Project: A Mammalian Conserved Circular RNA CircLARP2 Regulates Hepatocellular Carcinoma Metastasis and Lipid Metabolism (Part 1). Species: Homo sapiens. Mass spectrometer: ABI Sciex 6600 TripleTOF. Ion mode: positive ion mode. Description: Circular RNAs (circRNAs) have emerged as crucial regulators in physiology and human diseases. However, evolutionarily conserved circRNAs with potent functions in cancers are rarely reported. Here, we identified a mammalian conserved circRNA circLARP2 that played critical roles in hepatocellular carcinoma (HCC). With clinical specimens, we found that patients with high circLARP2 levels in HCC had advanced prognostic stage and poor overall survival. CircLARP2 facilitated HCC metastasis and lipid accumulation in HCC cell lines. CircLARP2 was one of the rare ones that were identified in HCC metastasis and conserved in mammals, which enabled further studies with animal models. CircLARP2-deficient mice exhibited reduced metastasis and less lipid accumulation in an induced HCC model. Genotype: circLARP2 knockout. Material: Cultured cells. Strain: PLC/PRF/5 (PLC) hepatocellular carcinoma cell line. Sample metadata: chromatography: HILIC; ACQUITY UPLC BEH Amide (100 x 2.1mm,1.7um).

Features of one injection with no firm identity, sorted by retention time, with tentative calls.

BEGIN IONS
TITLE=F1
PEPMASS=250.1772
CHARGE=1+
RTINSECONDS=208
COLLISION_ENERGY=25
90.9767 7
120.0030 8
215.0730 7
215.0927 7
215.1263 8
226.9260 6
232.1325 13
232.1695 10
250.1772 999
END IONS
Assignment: The ion is C13H25NNaO2+. Another ion of the same compound would help confirm this.

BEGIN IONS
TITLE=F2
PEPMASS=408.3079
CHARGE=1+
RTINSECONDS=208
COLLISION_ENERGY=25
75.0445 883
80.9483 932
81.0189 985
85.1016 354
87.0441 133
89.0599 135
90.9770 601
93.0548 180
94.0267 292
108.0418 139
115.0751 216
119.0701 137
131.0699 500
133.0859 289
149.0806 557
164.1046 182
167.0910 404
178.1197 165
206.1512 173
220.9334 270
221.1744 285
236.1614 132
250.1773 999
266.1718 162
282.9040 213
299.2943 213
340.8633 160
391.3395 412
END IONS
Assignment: Small ions: 133.0859 C6H13O3+, 131.0699 C6H11O3+, 119.0701 C5H11O3+, 115.0751 C6H11O2+, 93.0548 C3H9O3+, 89.0599 C4H9O2+, 87.0441 C4H7O2+, 85.1016 C6H13+, 75.0445 C3H7O2+. Formula: undetermined. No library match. The spectrum may be mixed.

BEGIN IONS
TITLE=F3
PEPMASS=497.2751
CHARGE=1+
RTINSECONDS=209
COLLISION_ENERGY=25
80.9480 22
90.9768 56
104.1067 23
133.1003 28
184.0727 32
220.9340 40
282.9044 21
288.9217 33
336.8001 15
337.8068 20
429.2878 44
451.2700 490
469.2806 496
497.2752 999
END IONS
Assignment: Losses from the precursor: CO to 469.2806, CH2O2 to 451.2700. Formula candidates: C27H37N4O5+, score 0.22. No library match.

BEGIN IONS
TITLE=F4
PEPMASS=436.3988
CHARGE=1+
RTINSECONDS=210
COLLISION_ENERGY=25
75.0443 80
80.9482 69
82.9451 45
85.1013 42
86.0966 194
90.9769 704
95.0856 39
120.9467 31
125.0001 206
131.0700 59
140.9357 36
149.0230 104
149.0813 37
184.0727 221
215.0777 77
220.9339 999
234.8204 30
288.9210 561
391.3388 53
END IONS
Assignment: Small ions: 149.0230 C8H5O3+, 131.0700 C6H11O3+, 86.0966 C5H12N+, 75.0443 C3H7O2+. Formula: undetermined. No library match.

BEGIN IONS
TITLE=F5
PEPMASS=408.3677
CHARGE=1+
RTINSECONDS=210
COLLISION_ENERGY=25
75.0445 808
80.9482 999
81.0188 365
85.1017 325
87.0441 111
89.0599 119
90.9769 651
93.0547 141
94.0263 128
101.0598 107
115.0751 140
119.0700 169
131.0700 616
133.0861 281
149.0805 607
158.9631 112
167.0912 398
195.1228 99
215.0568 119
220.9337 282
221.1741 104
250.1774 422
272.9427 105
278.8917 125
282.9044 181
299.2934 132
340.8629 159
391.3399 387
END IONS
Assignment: Likely formula C22H46O5 ([M+NH4]+, ion C22H50NO5+). This scan alone may not settle the call. Confidence 0.72.
Annotated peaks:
- 75.0445 C3H7O2+
- 81.0188 CH5O4+
- 85.1017 C6H13+
- 87.0441 C4H7O2+
- 93.0547 C3H9O3+
- 101.0598 C5H9O2+
- 115.0751 C6H11O2+
- 119.0700 C5H11O3+
- 131.0700 C6H11O3+
- 149.0805 C6H13O4+
- 167.0912 C6H15O5+
- 195.1228 C8H19O5+
- 221.1741 C11H25O4+ (loss of C11H25NO)
Structure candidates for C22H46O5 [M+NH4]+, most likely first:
- 0.29 2-[2-[2-(2-tetradecoxyethoxy)ethoxy]ethoxy]ethanol, CCCCCCCCCCCCCCOCCOCCOCCOCCO
- 0.71 not listed

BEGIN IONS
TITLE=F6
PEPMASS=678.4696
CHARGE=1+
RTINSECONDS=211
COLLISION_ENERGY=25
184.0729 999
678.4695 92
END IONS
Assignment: Tentative composition C35H69NO9P+. Confidence 0.85.
Annotated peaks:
- 184.0729 C5H15NO4P+
- 678.4695 C35H69NO9P+ precursor

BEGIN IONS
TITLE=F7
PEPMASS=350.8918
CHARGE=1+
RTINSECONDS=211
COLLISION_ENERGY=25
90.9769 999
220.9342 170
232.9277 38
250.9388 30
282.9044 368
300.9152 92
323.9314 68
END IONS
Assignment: Likely inorganic or metal-containing ion. Confidence 0.80.

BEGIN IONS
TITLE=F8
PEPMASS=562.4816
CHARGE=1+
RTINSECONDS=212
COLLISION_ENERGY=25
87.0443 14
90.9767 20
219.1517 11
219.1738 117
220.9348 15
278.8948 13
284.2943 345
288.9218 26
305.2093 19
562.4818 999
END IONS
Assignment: Formula candidates: C35H64NO4+, score 0.85. Assuming C35H64NO4+: peaks explained: 284.2943 C18H38NO+, 219.1738 C15H23O+, 87.0443 C4H7O2+. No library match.

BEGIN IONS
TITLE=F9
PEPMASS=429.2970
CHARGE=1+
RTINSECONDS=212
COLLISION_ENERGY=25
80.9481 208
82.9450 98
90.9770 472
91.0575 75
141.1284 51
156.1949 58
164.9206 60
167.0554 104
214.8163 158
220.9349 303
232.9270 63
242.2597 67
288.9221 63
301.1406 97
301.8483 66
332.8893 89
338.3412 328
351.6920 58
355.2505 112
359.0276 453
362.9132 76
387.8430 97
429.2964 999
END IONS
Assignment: The ion is C22H46KO5+. Another ion of the same compound would help confirm this.

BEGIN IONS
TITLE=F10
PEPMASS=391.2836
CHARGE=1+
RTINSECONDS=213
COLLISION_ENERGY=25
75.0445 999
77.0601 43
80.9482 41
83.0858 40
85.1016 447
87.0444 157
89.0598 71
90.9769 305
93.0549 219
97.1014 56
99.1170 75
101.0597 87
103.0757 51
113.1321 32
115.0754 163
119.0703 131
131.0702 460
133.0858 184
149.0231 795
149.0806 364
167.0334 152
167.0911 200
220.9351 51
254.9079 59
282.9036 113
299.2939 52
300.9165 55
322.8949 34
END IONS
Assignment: Tentative composition C24H39O4+. Likely class: Benzene and substituted derivatives. Confidence 0.84. The spectrum may be mixed.
Annotated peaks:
- 75.0445 C3H7O2+
- 77.0601 C3H9O2+
- 85.1016 C6H13+
- 87.0444 C4H7O2+
- 93.0549 C3H9O3+
- 97.1014 C7H13+
- 99.1170 C7H15+
- 101.0597 C5H9O2+
- 103.0757 C5H11O2+
- 115.0754 C6H11O2+
- 119.0703 C5H11O3+
- 131.0702 C6H11O3+
- 149.0231 C8H5O3+
- 149.0806 C6H13O4+
- 167.0334 C8H7O4+

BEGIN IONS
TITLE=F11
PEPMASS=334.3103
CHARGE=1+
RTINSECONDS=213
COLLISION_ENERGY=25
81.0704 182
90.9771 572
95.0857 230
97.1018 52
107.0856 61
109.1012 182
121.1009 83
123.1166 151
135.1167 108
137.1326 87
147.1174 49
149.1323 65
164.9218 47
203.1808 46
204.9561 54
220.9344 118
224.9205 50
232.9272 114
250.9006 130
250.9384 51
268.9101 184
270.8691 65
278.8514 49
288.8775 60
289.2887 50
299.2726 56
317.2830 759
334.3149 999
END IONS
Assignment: Small ions: 149.1323 C11H17+, 147.1174 C11H15+, 137.1326 C10H17+, 135.1167 C10H15+, 123.1166 C9H15+, 121.1009 C9H13+, 109.1012 C8H13+, 107.0856 C8H11+, 95.0857 C7H11+, 81.0704 C6H9+. Formula: undetermined. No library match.

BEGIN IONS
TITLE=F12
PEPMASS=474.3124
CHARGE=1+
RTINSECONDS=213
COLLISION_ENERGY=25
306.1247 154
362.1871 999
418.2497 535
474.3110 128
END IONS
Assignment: Tentative composition C28H45NO3P+. Likely class: Benzene and substituted derivatives. Confidence 0.72.
Annotated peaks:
- 306.1247 C16H21NO3P+ (loss of C12H24)
- 362.1871 C20H29NO3P+ (loss of C8H16)
- 418.2497 C24H37NO3P+ (loss of C4H8)
- 474.3110 C28H45NO3P+ precursor
Structure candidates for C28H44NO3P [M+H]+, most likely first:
- 0.18 CC(C)(C)c1ccc(OP(N)(=O)Oc2ccc(C(C)(C)C)cc2C(C)(C)C)c(C(C)(C)C)c1 (in silico)
- 0.82 not listed

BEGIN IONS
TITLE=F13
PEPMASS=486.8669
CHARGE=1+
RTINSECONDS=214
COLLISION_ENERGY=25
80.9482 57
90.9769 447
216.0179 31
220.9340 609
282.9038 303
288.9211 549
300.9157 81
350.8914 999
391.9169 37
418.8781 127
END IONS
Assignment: Likely inorganic or metal-containing ion. Confidence 0.80.

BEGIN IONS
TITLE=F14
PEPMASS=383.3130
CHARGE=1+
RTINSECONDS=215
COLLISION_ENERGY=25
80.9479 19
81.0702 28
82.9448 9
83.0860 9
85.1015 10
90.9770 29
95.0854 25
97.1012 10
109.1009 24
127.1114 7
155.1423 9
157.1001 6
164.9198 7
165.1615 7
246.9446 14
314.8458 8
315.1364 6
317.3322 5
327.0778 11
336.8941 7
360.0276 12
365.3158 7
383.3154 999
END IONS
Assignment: Small ions: 127.1114 C8H15O+, 109.1009 C8H13+, 97.1012 C7H13+, 95.0854 C7H11+, 85.1015 C6H13+, 83.0860 C6H11+, 81.0702 C6H9+. Formula: undetermined. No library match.

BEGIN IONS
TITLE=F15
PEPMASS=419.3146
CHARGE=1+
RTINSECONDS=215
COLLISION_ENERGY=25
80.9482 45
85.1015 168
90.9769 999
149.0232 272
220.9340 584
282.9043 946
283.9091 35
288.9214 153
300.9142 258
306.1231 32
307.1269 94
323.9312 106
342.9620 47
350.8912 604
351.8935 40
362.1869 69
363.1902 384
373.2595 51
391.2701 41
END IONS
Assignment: The ion is C26H43O4+. Much of the strong signal is not assigned to this ion. The spectrum may be mixed.
